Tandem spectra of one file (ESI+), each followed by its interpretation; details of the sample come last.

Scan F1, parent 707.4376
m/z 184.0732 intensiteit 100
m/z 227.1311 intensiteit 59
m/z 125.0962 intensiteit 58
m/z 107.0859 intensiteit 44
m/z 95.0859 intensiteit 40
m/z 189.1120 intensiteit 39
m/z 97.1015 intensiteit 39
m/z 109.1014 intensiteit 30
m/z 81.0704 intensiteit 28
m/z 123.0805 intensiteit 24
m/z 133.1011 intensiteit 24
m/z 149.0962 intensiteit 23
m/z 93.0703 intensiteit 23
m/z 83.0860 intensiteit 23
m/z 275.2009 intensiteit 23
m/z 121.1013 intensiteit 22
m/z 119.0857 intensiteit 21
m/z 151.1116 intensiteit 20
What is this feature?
By mass alone: 151.1116 C10H15O+, 119.0857 C9H11+, 109.1014 C8H13+, 107.0859 C8H11+, 97.1015 C7H13+, 95.0859 C7H11+, 93.0703 C7H9+, 83.0860 C6H11+, 81.0704 C6H9+. Candidate ion formulas, none certain: C38H64N2O8P+ 0.09. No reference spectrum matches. RT = 308 s

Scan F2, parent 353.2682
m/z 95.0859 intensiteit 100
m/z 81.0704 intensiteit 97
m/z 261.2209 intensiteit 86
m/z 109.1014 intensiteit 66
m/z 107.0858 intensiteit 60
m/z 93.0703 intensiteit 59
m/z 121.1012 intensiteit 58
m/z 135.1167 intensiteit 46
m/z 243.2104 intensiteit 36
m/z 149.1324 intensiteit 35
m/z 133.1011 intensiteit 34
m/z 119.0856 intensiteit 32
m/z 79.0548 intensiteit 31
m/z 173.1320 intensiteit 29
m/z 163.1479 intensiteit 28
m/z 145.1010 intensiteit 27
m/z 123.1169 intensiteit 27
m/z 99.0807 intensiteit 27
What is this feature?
Ion C21H37O4+, likely [M+H]+ of C21H36O4; structure open. RT = 307 s.
Peaks:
79.0548 C6H7+
81.0704 C6H9+
93.0703 C7H9+
95.0859 C7H11+
99.0807 C6H11O+
107.0858 C8H11+
109.1014 C8H13+
119.0856 C9H11+
123.1169 C9H15+
135.1167 C10H15+
145.1010 C11H13+
149.1324 C11H17+
163.1479 C12H19+
173.1320 C13H17+
243.2104 C18H27+
261.2209 C18H29O+ loss of C3H8O3

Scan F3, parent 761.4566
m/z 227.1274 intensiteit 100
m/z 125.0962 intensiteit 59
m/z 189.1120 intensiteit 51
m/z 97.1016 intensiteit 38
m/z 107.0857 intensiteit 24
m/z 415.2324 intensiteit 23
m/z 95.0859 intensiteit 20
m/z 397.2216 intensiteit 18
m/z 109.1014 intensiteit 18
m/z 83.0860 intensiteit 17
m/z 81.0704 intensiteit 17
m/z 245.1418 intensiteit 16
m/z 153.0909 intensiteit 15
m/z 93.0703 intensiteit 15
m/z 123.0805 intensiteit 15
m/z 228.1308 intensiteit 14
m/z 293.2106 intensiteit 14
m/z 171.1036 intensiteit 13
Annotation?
By mass alone: 109.1014 C8H13+, 107.0857 C8H11+, 97.1016 C7H13+, 95.0859 C7H11+, 93.0703 C7H9+, 83.0860 C6H11+, 81.0704 C6H9+. No formula scored well. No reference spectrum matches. RT = 308 s

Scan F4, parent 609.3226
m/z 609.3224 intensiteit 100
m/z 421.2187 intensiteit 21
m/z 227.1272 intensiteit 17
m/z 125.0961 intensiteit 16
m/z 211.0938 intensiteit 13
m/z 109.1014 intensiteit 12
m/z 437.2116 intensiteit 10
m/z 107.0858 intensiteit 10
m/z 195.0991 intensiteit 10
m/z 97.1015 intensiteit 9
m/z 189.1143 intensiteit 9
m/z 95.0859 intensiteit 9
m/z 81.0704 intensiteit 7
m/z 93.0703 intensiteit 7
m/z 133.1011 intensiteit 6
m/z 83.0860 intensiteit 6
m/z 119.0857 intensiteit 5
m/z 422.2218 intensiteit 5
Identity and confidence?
Ion formula probably C30H50NaO11+. RT = 305 s.
Peaks:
81.0704 C6H9+
83.0860 C6H11+
93.0703 C7H9+
95.0859 C7H11+
97.1015 C7H13+
107.0858 C8H11+
109.1014 C8H13+
119.0857 C9H11+
195.0991 C9H16NaO3+
211.0938 C9H16NaO4+
227.1272 C12H19O4+
421.2187 C21H34NaO7+
609.3224 C30H50NaO11+ precursor

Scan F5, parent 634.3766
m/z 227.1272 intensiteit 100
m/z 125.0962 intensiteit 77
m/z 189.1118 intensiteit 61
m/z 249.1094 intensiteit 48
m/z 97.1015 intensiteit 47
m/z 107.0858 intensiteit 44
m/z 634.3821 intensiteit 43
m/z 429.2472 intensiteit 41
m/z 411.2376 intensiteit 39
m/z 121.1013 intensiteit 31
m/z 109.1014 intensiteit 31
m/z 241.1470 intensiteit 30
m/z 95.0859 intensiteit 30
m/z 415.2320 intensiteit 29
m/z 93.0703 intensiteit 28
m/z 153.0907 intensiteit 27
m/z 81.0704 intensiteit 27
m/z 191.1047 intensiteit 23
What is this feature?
Ion formula probably C31H56NO12+. RT = 301 s.
Peaks:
81.0704 C6H9+
93.0703 C7H9+
95.0859 C7H11+
97.1015 C7H13+
107.0858 C8H11+
109.1014 C8H13+
189.1118 C9H17O4+
227.1272 C12H19O4+
241.1470 C16H19NO+•
411.2376 C22H35O7+
415.2320 C21H35O8+
429.2472 C22H37O8+
634.3821 C31H56NO12+ precursor

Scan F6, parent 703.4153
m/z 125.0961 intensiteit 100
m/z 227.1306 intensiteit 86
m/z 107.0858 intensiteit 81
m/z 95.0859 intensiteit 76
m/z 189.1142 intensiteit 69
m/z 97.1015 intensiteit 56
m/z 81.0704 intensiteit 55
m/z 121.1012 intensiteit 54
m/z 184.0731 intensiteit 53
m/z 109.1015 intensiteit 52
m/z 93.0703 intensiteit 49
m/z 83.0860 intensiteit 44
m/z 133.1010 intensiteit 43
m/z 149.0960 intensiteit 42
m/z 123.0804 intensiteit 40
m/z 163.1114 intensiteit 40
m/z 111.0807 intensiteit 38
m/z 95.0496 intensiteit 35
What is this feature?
By mass alone: 111.0807 C7H11O+, 109.1015 C8H13+, 107.0858 C8H11+, 97.1015 C7H13+, 95.0859 C7H11+, 95.0496 C6H7O+, 93.0703 C7H9+, 83.0860 C6H11+, 81.0704 C6H9+. Candidate ion formulas, none certain: C38H59N2O10+ 0.18. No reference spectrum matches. RT = 302 s

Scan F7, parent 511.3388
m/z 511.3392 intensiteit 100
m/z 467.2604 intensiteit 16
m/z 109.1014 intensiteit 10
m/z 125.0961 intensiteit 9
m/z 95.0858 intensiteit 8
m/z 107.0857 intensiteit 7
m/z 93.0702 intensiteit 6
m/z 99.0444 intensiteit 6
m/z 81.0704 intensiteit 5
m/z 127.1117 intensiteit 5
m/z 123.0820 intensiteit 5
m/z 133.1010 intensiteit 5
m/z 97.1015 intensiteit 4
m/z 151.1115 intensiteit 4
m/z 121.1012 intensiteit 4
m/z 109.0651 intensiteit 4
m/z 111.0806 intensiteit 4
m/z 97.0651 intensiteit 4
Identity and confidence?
Ion formula probably C30H48NaO5+. RT = 305 s.
Peaks:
81.0704 C6H9+
93.0702 C7H9+
95.0858 C7H11+
97.0651 C6H9O+
97.1015 C7H13+
99.0444 C5H7O2+
107.0857 C8H11+
109.0651 C7H9O+
109.1014 C8H13+
111.0806 C7H11O+
127.1117 C8H15O+
151.1115 C10H15O+
511.3392 C30H48NaO5+ precursor

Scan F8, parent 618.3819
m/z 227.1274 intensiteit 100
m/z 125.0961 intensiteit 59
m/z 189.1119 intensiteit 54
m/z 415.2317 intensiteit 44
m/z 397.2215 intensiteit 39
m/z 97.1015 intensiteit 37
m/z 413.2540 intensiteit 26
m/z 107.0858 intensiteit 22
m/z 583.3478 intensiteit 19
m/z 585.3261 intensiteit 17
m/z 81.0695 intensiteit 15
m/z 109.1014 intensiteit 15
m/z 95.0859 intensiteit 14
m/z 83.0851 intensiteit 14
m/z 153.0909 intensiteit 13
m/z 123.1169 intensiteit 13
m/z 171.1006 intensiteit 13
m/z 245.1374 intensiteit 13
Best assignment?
Ion formula probably C31H56NO11+. RT = 307 s.
Peaks:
81.0695 C6H9+
83.0851 C6H11+
95.0859 C7H11+
97.1015 C7H13+
107.0858 C8H11+
109.1014 C8H13+
123.1169 C9H15+
171.1006 C9H15O3+
189.1119 C9H17O4+
227.1274 C12H19O4+
245.1374 C12H21O5+
397.2215 C21H33O7+
413.2540 C22H37O7+
415.2317 C21H35O8+
583.3478 C31H51O10+ loss of H2O + NH3

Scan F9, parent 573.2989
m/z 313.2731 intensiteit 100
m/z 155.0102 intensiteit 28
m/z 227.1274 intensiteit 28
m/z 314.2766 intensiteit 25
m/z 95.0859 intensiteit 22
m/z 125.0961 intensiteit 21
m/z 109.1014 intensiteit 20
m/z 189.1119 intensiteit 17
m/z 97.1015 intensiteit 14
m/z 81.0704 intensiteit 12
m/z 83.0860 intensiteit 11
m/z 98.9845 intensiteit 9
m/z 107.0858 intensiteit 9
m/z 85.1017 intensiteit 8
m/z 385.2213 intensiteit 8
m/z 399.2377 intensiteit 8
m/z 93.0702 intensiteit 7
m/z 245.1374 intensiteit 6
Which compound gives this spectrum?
By mass alone: 109.1014 C8H13+, 107.0858 C8H11+, 97.1015 C7H13+, 95.0859 C7H11+, 93.0702 C7H9+, 85.1017 C6H13+, 83.0860 C6H11+, 81.0704 C6H9+. No formula scored well. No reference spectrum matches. RT = 309 s

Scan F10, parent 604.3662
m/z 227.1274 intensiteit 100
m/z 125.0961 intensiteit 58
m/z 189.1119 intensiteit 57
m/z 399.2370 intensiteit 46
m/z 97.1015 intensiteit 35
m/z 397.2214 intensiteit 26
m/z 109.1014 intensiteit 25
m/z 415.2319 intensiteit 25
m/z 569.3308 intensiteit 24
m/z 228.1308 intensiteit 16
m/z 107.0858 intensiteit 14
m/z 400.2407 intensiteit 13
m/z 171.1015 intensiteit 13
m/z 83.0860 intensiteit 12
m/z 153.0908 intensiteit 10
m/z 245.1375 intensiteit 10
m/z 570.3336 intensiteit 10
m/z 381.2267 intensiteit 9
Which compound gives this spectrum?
Ion formula probably C30H54NO11+. RT = 306 s.
Peaks:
83.0860 C6H11+
97.1015 C7H13+
107.0858 C8H11+
109.1014 C8H13+
171.1015 C9H15O3+
189.1119 C9H17O4+
227.1274 C12H19O4+
245.1375 C12H21O5+
381.2267 C21H33O6+
397.2214 C21H33O7+
399.2370 C21H35O7+
415.2319 C21H35O8+
569.3308 C30H49O10+ loss of H2O + NH3

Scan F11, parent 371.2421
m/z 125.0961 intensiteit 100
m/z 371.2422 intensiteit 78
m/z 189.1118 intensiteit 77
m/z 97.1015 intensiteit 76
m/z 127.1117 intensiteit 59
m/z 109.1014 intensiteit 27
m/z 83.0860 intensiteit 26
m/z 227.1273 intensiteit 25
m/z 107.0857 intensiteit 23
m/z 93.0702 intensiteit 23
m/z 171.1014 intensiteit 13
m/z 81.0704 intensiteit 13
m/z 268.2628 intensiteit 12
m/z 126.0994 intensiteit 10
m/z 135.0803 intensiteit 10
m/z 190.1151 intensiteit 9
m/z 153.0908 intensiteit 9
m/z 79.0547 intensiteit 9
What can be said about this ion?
Ion C20H35O6+, likely [M+H]+ of C20H34O6; structure open. RT = 304 s.
Peaks:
79.0547 C6H7+
81.0704 C6H9+
83.0860 C6H11+
93.0702 C7H9+
97.1015 C7H13+
107.0857 C8H11+
109.1014 C8H13+
127.1117 C8H15O+
171.1014 C9H15O3+
189.1118 C9H17O4+
227.1273 C12H19O4+
371.2422 C20H35O6+ precursor

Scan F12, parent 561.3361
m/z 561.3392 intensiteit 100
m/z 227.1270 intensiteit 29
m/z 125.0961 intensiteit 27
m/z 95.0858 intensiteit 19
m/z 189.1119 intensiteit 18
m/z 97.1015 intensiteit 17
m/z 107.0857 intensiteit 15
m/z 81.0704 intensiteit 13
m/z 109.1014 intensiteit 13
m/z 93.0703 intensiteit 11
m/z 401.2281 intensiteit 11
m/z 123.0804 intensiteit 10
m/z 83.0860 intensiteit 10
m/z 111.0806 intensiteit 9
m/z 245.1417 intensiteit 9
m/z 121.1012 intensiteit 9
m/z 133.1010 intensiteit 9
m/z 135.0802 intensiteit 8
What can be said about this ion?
Ion formula probably C30H50NaO8+. This scan alone may not settle the call. RT = 305 s.
Peaks:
81.0704 C6H9+
83.0860 C6H11+
93.0703 C7H9+
95.0858 C7H11+
97.1015 C7H13+
107.0857 C8H11+
109.1014 C8H13+
111.0806 C7H11O+
189.1119 C9H17O4+
227.1270 C12H19O4+
401.2281 C22H34NaO5+
561.3392 C30H50NaO8+ precursor

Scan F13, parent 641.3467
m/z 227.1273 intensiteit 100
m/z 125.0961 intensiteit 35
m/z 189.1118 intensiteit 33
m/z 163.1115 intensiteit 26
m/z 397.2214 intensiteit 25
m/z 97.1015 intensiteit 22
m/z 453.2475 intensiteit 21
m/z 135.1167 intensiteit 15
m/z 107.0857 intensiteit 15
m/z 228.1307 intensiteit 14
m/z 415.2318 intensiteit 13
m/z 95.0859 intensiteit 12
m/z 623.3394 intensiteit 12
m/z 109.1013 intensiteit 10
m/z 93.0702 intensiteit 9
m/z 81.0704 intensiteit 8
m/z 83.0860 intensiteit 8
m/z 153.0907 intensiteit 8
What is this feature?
By mass alone: 163.1115 C11H15O+, 135.1167 C10H15+, 109.1013 C8H13+, 107.0857 C8H11+, 97.1015 C7H13+, 95.0859 C7H11+, 93.0702 C7H9+, 83.0860 C6H11+, 81.0704 C6H9+. No formula scored well. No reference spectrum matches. RT = 304 s

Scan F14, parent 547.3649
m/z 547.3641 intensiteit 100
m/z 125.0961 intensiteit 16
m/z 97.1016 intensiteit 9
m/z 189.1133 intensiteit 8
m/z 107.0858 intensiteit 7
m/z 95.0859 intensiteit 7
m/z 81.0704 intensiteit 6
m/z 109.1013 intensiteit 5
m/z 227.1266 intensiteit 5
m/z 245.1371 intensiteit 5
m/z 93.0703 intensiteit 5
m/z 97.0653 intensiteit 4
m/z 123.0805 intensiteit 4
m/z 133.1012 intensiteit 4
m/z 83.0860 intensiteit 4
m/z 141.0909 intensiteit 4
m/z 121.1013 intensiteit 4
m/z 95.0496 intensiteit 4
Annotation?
By mass alone: 141.0909 C8H13O2+, 109.1013 C8H13+, 107.0858 C8H11+, 97.1016 C7H13+, 97.0653 C6H9O+, 95.0859 C7H11+, 95.0496 C6H7O+, 93.0703 C7H9+, 83.0860 C6H11+, 81.0704 C6H9+. No formula scored well. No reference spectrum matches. RT = 303 s

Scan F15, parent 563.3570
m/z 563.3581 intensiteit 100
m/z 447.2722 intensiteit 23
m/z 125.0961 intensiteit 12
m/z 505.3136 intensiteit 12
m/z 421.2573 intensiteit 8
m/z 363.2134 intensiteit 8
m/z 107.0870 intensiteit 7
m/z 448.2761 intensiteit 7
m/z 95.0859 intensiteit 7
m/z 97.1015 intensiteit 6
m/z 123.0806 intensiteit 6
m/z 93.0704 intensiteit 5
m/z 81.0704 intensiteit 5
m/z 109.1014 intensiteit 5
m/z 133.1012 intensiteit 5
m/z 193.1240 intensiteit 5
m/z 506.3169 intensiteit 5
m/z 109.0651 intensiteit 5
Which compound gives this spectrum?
Ion formula probably C32H51O8+. RT = 301 s.
Peaks:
81.0704 C6H9+
93.0704 C7H9+
95.0859 C7H11+
97.1015 C7H13+
109.0651 C7H9O+
109.1014 C8H13+
421.2573 C24H37O6+
447.2722 C26H39O6+
505.3136 C29H45O7+ loss of C3H6O
563.3581 C32H51O8+ precursor
Candidates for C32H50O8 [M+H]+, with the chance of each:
C=C1C=C(C)C(C)(O)CC(O)CC(=O)C(O)C(O)C(C)CC(C)OC(=O)C(C)=CCCC=CC2OC2CC(C)C1: 0.21
something else: 0.79

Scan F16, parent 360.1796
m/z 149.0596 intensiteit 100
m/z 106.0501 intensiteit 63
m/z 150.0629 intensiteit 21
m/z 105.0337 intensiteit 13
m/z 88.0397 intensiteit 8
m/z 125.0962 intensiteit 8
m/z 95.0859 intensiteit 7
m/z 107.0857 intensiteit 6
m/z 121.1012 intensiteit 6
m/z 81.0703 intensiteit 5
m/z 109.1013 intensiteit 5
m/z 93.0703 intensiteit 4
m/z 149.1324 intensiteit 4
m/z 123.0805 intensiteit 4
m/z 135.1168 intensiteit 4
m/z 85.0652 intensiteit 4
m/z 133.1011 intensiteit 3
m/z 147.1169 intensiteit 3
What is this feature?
Ion formula probably C20H26NO5+. This scan alone may not settle the call. RT = 303 s.
Peaks:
81.0703 C6H9+
93.0703 C7H9+
95.0859 C7H11+
105.0337 C7H5O+
107.0857 C8H11+
109.1013 C8H13+
135.1168 C10H15+
149.0596 C9H9O2+
149.1324 C11H17+

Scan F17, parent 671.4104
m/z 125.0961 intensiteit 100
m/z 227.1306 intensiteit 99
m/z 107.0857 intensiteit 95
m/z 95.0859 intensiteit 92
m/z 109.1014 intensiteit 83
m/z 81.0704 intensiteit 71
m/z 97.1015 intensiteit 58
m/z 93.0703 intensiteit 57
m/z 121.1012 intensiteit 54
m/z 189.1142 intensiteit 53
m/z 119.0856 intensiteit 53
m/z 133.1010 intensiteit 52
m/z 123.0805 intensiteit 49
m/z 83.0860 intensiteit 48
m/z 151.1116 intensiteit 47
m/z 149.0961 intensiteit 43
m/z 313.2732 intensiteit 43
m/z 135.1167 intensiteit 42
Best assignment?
Ion formula probably C34H59N2O11+. Another ion of the same compound would help confirm this. RT = 307 s.
Peaks:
81.0704 C6H9+
83.0860 C6H11+
93.0703 C7H9+
95.0859 C7H11+
97.1015 C7H13+
107.0857 C8H11+
109.1014 C8H13+
119.0856 C9H11+
135.1167 C10H15+
151.1116 C10H15O+
189.1142 C12H15NO+•
227.1306 C15H17NO+•
313.2732 C19H37O3+

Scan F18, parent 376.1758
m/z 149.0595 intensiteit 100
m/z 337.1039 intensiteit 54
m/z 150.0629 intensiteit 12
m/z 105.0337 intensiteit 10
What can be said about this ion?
[M+NH4]+ of C20H22O6, probably Triethylene glycol dibenzoate, O=C(OCCOCCOCCOC(=O)c1ccccc1)c1ccccc1. Likely class: Benzene and substituted derivatives. RT = 305 s.
Peaks:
105.0337 C7H5O+ benzoyl
149.0595 C9H9O2+
Candidates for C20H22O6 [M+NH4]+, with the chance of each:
Triethylene glycol dibenzoate, O=C(OCCOCCOCCOC(=O)c1ccccc1)c1ccccc1: 0.89
something else: 0.11

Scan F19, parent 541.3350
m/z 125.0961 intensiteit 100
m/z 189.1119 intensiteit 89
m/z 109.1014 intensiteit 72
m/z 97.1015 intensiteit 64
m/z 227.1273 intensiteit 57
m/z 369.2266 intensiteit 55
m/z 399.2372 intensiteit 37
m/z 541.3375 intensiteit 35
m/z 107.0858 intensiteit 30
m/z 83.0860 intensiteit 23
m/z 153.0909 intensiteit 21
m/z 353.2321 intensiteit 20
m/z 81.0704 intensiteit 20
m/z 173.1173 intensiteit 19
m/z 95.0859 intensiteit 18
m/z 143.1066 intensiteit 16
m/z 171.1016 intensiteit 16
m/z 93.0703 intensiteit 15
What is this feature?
Candidate ion formulas, none certain: C29H49O9+ 0.65. Assuming C29H49O9+: assigned ions: 399.2372 C21H35O7+, 369.2266 C20H33O6+, 353.2321 C20H33O5+, 227.1273 C12H19O4+, 189.1119 C9H17O4+, 173.1173 C9H17O3+, 171.1016 C9H15O3+, 143.1066 C8H15O2+, 109.1014 C8H13+, 107.0858 C8H11+, 97.1015 C7H13+, 95.0859 C7H11+, 93.0703 C7H9+, 83.0860 C6H11+, 81.0704 C6H9+. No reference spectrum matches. RT = 303 s

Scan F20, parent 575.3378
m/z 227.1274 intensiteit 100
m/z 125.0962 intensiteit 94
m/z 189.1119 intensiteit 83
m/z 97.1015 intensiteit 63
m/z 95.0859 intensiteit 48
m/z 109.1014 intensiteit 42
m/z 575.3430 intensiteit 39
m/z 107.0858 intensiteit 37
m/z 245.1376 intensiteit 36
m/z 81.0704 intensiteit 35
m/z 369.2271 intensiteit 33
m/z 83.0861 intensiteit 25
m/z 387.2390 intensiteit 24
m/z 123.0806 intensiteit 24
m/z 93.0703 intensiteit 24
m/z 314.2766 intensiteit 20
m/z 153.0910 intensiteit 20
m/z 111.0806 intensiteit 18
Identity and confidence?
By mass alone: 111.0806 C7H11O+, 109.1014 C8H13+, 107.0858 C8H11+, 97.1015 C7H13+, 95.0859 C7H11+, 93.0703 C7H9+, 83.0861 C6H11+, 81.0704 C6H9+. No formula scored well. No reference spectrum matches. RT = 307 s

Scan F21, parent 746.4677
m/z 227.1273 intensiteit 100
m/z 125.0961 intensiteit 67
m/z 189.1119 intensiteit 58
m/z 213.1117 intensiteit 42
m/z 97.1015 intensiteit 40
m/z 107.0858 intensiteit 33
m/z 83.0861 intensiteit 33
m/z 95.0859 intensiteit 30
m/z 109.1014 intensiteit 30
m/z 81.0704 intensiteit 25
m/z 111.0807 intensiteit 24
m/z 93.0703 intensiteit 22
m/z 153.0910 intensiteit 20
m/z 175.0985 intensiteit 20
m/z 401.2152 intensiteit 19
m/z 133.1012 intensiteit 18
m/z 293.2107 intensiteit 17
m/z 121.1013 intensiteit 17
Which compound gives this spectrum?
Candidate ion formulas, none certain: C38H68NO13+ 0.54. Assuming C38H68NO13+: fragments: 401.2152 C20H33O8+, 293.2107 C18H29O3+, 227.1273 C12H19O4+, 213.1117 C11H17O4+, 189.1119 C9H17O4+, 111.0807 C7H11O+, 109.1014 C8H13+, 107.0858 C8H11+, 97.1015 C7H13+, 95.0859 C7H11+, 93.0703 C7H9+, 83.0861 C6H11+, 81.0704 C6H9+. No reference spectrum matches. RT = 307 s

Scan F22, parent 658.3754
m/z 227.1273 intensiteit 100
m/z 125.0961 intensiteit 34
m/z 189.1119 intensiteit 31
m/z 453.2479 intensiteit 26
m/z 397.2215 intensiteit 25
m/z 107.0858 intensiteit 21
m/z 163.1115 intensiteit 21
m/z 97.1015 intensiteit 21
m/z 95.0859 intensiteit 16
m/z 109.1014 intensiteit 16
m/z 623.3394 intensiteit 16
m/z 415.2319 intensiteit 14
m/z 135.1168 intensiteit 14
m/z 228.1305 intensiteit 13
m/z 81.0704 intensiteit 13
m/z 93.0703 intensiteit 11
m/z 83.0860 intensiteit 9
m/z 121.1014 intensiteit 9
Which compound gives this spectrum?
Mass differences fit H2O + NH3 to 623.3394. By mass alone: 163.1115 C11H15O+, 135.1168 C10H15+, 109.1014 C8H13+, 107.0858 C8H11+, 97.1015 C7H13+, 95.0859 C7H11+, 93.0703 C7H9+, 83.0860 C6H11+, 81.0704 C6H9+. No formula scored well. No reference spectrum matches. RT = 305 s

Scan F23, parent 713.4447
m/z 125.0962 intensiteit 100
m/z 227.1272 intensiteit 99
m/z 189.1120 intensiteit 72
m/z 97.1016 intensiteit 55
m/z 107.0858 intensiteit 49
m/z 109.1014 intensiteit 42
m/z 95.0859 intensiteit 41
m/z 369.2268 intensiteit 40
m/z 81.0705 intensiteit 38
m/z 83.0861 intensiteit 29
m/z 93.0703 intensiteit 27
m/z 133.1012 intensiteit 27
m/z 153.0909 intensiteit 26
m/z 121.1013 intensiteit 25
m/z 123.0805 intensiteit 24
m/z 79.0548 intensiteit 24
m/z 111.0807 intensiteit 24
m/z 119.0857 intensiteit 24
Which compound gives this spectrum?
By mass alone: 119.0857 C9H11+, 111.0807 C7H11O+, 109.1014 C8H13+, 107.0858 C8H11+, 97.1016 C7H13+, 95.0859 C7H11+, 93.0703 C7H9+, 83.0861 C6H11+, 81.0705 C6H9+, 79.0548 C6H7+. Candidate ion formulas, none certain: C38H65O12+ 0.27. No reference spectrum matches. RT = 308 s

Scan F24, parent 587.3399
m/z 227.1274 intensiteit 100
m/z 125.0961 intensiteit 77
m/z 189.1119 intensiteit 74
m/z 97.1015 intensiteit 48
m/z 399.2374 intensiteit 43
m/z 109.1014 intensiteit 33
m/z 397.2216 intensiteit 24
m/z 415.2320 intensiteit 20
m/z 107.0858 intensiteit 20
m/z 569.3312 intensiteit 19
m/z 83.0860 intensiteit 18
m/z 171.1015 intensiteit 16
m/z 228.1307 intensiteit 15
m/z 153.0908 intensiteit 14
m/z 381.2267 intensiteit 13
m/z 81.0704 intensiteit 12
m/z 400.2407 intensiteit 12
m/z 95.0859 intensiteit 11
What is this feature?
Ion formula probably C30H51O11+. RT = 302 s.
Peaks:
81.0704 C6H9+
83.0860 C6H11+
95.0859 C7H11+
97.1015 C7H13+
107.0858 C8H11+
109.1014 C8H13+
171.1015 C9H15O3+
189.1119 C9H17O4+
227.1274 C12H19O4+
381.2267 C21H33O6+
397.2216 C21H33O7+
399.2374 C21H35O7+
415.2320 C21H35O8+
569.3312 C30H49O10+ loss of H2O

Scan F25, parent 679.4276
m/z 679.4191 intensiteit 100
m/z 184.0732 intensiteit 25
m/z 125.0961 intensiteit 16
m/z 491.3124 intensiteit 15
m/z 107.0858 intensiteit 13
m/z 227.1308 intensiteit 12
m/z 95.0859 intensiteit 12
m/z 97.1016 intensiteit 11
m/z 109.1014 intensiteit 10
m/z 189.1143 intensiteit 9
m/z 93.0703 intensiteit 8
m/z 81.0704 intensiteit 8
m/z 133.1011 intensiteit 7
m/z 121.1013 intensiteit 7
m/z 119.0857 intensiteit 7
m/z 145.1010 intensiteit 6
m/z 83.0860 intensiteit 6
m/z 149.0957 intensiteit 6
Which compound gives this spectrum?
By mass alone: 145.1010 C11H13+, 119.0857 C9H11+, 109.1014 C8H13+, 107.0858 C8H11+, 97.1016 C7H13+, 95.0859 C7H11+, 93.0703 C7H9+, 83.0860 C6H11+, 81.0704 C6H9+. No formula scored well. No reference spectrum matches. RT = 309 s

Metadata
Listed for the study as a whole: Homo sapiens, environmental samples
Instrument: Orbitrap (Q-Exactive)
Preparation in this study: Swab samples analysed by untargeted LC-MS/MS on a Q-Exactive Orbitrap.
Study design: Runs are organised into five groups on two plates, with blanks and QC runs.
Sample metadata: material: swab
